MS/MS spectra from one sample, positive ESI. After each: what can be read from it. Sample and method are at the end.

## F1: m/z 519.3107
447.2869; I=999 [C28H40NaO3+] / 519.3103; I=908 [C31H44NaO5+ precursor] / 448.2899; I=234 / 449.2940; I=41 / 517.2930; I=41
ID: Likely formula C31H44O5 ([M+Na]+, ion C31H44NaO5+). Class: Prenol lipids. A better scan would help confirm this. (p = 0.74). RT 4.0 min.

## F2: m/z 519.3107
445.2704; I=999 [C28H38NaO3+] / 517.2944; I=988 / 519.3101; I=647 [C31H44NaO5+ precursor] / 447.2871; I=624 / 446.2757; I=271 / 448.2903; I=163 / 449.2924; I=44 / 129.0686; I=44
ID: Likely formula C31H44O5 ([M+Na]+, ion C31H44NaO5+). Class: Prenol lipids. (p = 0.80). RT 4.0 min.

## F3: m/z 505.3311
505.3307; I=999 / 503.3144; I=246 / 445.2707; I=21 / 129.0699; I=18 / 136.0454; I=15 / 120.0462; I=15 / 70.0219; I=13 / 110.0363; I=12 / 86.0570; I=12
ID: Tentative composition C31H46NaO4+. Another ion of the same compound would help confirm this. RT 4.0 min.

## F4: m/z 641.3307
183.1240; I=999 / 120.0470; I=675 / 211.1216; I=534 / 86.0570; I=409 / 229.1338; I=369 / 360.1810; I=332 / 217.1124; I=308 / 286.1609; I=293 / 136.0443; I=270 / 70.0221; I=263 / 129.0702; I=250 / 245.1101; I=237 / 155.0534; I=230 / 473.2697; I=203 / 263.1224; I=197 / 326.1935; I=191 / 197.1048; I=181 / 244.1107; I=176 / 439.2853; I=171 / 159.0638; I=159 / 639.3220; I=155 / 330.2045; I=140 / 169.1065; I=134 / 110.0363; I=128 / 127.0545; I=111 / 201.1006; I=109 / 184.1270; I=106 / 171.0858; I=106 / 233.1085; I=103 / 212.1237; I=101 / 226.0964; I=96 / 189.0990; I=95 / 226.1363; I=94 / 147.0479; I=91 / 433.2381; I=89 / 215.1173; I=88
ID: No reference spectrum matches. No formula scored well. Fragments with one fitting formula: 129.0702 C10H9+, 127.0545 C10H7+. RT 3.2 min.

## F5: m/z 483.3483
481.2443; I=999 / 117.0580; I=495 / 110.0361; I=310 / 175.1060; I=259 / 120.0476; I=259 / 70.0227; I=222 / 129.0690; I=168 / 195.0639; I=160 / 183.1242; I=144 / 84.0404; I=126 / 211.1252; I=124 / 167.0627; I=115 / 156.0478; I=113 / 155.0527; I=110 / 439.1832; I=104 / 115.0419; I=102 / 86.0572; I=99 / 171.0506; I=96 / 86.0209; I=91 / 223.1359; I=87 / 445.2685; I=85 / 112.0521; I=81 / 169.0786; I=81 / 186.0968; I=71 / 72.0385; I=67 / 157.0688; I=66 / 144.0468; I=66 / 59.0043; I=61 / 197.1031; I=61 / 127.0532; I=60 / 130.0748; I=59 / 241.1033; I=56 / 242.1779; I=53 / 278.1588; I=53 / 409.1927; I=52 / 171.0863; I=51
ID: Tentative composition C31H47O4+. A better scan would help confirm this. Some main peaks are unassigned, so the spectrum may be mixed. RT 4.0 min.

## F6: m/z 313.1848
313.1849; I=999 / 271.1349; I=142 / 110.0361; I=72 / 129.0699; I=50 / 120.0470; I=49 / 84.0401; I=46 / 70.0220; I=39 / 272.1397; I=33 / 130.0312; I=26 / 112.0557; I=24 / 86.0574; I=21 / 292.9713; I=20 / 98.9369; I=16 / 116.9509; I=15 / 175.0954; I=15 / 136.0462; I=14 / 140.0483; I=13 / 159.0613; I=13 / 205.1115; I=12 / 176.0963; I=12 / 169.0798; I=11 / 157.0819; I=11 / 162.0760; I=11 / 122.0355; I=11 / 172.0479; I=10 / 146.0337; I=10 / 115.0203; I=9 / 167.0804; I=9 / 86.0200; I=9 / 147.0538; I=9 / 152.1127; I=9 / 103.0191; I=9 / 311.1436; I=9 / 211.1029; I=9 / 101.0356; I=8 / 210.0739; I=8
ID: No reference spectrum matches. No formula scored well. RT 3.9 min.

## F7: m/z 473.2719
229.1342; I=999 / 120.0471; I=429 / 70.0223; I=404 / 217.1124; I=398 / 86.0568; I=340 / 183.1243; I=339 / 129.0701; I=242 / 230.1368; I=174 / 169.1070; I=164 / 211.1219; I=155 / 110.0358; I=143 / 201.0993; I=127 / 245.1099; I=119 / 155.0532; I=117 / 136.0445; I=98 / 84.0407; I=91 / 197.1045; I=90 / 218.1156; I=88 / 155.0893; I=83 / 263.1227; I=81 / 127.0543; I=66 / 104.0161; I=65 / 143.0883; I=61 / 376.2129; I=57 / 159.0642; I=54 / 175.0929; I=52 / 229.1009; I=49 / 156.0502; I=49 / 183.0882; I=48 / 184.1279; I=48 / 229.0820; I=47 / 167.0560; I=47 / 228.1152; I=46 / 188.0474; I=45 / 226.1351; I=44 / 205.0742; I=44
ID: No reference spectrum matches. No formula scored well. Fragments with one fitting formula: 129.0701 C10H9+, 127.0543 C10H7+. RT 3.1 min.

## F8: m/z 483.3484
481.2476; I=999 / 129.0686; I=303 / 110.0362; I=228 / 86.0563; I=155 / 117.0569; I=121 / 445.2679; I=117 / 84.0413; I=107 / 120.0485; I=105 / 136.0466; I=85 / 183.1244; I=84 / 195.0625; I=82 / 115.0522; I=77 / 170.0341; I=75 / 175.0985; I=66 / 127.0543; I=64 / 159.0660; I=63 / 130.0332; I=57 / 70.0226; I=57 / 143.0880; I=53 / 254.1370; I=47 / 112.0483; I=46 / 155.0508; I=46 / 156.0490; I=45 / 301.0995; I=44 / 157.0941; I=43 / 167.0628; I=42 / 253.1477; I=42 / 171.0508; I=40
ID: Tentative composition C31H47O4+. A better scan would help confirm this. RT 4.0 min.

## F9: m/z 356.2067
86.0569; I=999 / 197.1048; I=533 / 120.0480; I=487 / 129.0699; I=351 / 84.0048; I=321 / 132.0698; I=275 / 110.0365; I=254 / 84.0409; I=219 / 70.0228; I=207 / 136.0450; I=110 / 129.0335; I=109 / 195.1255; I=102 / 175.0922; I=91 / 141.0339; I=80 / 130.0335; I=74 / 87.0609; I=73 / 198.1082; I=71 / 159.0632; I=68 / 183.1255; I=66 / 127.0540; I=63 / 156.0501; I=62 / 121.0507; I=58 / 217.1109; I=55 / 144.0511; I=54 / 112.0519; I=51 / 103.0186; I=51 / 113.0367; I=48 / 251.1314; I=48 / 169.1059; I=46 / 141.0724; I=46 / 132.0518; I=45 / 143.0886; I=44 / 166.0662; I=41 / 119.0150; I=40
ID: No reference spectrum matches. No formula scored well. Fragments with one fitting formula: 129.0699 C10H9+, 127.0540 C10H7+. RT 3.1 min.

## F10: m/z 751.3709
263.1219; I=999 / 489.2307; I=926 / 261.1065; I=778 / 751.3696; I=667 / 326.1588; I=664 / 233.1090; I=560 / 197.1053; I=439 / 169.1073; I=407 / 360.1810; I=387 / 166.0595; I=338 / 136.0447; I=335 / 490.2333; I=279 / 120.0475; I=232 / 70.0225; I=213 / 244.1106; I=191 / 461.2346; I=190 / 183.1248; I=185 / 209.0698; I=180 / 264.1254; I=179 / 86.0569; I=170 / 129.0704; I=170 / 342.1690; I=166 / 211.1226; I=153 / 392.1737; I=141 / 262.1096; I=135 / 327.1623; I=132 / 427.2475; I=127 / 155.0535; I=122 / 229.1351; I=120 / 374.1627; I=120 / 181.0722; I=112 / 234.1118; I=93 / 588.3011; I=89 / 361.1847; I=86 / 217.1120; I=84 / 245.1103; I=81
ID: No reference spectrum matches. No formula scored well. Fragments with one fitting formula: 129.0704 C10H9+. RT 3.1 min.

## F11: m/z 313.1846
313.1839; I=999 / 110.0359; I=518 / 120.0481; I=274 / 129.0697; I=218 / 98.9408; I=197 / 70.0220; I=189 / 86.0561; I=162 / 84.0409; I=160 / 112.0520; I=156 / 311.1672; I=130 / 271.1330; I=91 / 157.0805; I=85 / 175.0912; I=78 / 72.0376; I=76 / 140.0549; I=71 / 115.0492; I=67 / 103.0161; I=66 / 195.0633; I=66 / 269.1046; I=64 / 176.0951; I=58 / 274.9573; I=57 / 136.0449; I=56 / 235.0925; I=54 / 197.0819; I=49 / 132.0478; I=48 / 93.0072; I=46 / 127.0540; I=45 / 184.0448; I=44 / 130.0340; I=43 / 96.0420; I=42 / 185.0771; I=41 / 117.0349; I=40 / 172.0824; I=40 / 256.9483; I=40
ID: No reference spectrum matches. No formula scored well. RT 3.9 min.

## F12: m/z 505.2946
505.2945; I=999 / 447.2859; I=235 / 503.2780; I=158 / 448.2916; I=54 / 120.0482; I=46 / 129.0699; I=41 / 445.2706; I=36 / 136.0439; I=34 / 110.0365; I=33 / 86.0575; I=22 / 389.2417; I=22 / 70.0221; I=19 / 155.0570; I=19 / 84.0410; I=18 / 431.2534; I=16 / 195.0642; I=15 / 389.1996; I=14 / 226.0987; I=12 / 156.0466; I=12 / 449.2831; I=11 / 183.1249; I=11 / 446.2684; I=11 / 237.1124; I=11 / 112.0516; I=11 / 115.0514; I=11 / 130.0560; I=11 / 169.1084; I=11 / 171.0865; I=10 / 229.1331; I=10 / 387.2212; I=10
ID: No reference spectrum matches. No formula scored well. Mass differences fit C2H4O2 to 445.2706. Fragments with one fitting formula: 129.0699 C10H9+. RT 3.8 min.

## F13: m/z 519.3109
447.2866; I=999 [C28H40NaO3+] / 519.3101; I=996 [C31H44NaO5+ precursor] / 448.2905; I=255 / 449.2922; I=45
ID: Likely formula C31H44O5 ([M+Na]+, ion C31H44NaO5+). Class: Prenol lipids. A better scan would help confirm this. (p = 0.73). RT 4.0 min.

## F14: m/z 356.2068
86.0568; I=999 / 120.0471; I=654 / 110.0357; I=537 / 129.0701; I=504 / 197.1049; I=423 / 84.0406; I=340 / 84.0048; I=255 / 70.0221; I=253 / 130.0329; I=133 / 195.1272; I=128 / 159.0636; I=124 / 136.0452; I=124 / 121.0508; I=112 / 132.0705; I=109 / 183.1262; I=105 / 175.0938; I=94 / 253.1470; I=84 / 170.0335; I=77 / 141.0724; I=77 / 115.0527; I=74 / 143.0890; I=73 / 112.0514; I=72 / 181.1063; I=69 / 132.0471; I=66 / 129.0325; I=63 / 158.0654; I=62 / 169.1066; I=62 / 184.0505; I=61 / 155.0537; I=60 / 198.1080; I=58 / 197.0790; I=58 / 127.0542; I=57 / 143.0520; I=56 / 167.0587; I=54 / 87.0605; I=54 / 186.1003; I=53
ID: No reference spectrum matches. No formula scored well. Fragments with one fitting formula: 129.0701 C10H9+, 127.0542 C10H7+. RT 3.1 min.

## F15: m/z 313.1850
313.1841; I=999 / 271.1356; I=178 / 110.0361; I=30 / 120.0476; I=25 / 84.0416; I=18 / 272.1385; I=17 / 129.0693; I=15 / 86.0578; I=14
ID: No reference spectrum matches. Candidate ion formulas, none certain: C17H29O3S+ (score 0.16, explains 44%). RT 3.8 min.

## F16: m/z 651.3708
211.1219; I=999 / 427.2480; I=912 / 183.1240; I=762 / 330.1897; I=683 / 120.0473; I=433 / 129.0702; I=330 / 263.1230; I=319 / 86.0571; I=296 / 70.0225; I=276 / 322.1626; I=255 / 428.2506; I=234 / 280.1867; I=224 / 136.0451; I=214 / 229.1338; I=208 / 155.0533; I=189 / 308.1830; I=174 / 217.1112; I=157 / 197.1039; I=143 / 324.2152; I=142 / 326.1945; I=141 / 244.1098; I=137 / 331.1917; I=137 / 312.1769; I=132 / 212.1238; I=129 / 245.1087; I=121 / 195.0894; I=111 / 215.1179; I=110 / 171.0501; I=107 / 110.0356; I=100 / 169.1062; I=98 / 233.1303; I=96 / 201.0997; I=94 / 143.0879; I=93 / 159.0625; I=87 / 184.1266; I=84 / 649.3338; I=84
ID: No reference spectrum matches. No formula scored well. Fragments with one fitting formula: 129.0702 C10H9+. RT 3.2 min.

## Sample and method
Organism or sample type: Paenibacillus
Instrument: impact HD
Study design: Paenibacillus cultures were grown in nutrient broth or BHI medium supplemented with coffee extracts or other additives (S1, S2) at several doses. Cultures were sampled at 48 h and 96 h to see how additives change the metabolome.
Time: 96 h
Medium: Nutrient Broth
Material: bacterial culture extract
Project: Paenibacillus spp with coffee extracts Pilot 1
Keywords: Paenibacillus, Coffee
Repository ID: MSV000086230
